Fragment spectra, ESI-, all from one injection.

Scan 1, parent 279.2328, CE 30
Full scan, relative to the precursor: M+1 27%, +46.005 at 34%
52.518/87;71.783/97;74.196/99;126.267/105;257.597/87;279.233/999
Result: The ion is C18H31O2-. This scan alone may not settle the call. Retention time: 212 s.

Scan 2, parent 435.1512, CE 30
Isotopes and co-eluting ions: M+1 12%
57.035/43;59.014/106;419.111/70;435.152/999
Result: Tentative composition C18H27O12-. This scan alone may not settle the call. Retention time: 213 s.

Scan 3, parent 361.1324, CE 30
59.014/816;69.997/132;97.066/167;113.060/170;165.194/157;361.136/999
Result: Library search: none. Ranked ion formulas (unconfirmed): C18H22N2O4P- 0.16. The spectrum may be mixed. Retention time: 213 s.

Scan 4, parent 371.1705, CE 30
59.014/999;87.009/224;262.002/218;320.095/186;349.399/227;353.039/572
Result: Tentative composition C18H27O8-. This scan alone may not settle the call. The spectrum may be mixed. Retention time: 213 s.

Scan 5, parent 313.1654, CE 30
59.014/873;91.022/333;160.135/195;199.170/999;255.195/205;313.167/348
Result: Tentative composition C16H25O6-. This scan alone may not settle the call. The spectrum may be mixed. Retention time: 213 s.

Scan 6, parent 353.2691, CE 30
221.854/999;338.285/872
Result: Tentative composition C21H37O4-. This scan alone may not settle the call. The spectrum may be mixed. Retention time: 213 s.

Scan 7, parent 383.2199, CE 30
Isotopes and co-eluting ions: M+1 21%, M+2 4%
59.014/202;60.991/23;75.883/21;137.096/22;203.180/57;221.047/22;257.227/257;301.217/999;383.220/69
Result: Tentative composition C24H31O4-. Retention time: 214 s.

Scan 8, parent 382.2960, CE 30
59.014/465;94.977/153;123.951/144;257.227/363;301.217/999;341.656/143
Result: The ion is C22H40NO4-. This scan alone may not settle the call. Retention time: 214 s.

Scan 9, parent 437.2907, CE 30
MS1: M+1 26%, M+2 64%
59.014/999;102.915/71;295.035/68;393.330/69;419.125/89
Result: Tentative composition C25H41O6-. This scan alone may not settle the call. Retention time: 214 s.

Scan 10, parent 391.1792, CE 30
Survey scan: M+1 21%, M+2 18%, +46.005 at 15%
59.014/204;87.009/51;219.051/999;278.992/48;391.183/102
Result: Tentative composition C18H29O9-. What was isolated is the M+2 isotope of that ion. Retention time: 214 s.

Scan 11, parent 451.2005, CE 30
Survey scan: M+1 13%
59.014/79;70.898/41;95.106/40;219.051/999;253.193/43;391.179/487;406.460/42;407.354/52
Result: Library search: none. No formula scored well. Precursor loses C2H4O2 to 391.179. Retention time: 214 s.

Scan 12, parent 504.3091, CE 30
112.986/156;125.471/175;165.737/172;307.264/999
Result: Tentatively the lipid LPE 20:2 (C25H48NO7P, [M-H]-). This scan alone may not settle the call. Retention time: 214 s.

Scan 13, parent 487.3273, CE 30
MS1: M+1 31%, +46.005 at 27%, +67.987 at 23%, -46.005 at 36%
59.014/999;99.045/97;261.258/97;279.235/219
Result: Tentative composition C26H47O8-. This scan alone may not settle the call. Retention time: 214 s.

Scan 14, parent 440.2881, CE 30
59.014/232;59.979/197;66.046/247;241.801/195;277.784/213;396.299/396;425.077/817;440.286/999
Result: Tentative composition C28H39O4-. What was isolated is the M+1 isotope of that ion. Retention time: 214 s.

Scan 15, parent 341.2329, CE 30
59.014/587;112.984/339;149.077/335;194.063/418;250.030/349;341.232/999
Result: Tentative composition C19H33O5-. The spectrum may be mixed. Retention time: 215 s.

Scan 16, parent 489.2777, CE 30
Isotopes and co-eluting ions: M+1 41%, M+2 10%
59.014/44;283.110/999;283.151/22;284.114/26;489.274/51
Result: C28H42O5P-; most likely C28H43O5P as [M-H]-. No structure assigned. This scan alone may not settle the call. Retention time: 215 s.

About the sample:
Species: Caenorhabditis elegans
Acquired on: Thermo Orbitrap ID-X Tribrid
Preparation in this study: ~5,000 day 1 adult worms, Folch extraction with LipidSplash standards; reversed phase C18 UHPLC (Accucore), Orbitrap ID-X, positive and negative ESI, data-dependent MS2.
Medium: NGM plates with OP50, 51 mM NaCl
Method: negative mode lipidomics, C18
Time: day 1 adult
Genotype: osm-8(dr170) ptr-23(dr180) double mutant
Material: whole worms (day 1 adults)
Project: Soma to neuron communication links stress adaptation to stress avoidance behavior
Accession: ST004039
